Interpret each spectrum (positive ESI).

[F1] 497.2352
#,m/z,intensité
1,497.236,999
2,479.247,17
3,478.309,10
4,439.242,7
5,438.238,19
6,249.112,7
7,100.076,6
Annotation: Composition C20H42KO11+; not identified further. This ion alone may not settle the call. tR 181 s.

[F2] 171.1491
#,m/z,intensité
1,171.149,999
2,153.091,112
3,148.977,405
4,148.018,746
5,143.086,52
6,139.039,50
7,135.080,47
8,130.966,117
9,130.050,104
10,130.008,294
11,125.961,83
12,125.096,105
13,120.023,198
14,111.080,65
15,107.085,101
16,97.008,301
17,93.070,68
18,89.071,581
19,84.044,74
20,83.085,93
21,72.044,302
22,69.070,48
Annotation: Composition C9H19N2O+; not identified further. A better scan would help confirm this. tR 181 s.

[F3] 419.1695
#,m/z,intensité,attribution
1,401.157,115,
2,383.148,164,C22H23O6+
3,369.133,54,C21H21O6+
4,351.122,92,C21H19O5+
5,343.117,95,C19H19O6+
6,331.114,147,
7,330.109,999,C18H18O6+•
8,323.127,54,C20H19O4+
9,316.090,53,
10,315.086,454,C17H15O6+
11,247.096,113,C14H15O4+
12,231.102,50,C14H15O3+
13,219.101,51,C13H15O3+
14,217.086,160,C13H13O3+
15,205.086,150,C12H13O3+
16,192.039,81,
17,187.075,55,C12H11O2+
18,173.060,89,C11H9O2+
19,168.074,77,
20,167.070,475,C9H11O3+
21,107.049,58,C7H7O+
22,89.060,59,C4H9O2+
Annotation: [M+H]+ of C22H26O8; probably syringaresinol, COc1cc(C2OCC3C(c4cc(OC)c(O)c(OC)c4)OCC23)cc(OC)c1O or a near isomer. Confidence 0.79. tR 183 s.
Ranked candidates for C22H26O8 [M+H]+: 43% syringaresinol, COc1cc(C2OCC3C(c4cc(OC)c(O)c(OC)c4)OCC23)cc(OC)c1O | 57% not listed

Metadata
Source given for the study: built environment
Mass spectrometer: Q Exactive
Sample metadata: method: C18 positive ESI Q Exactive Plus; surface location: floor_lab; extract: 50% ethanol; setting: research building; material: cloth surface swab
Data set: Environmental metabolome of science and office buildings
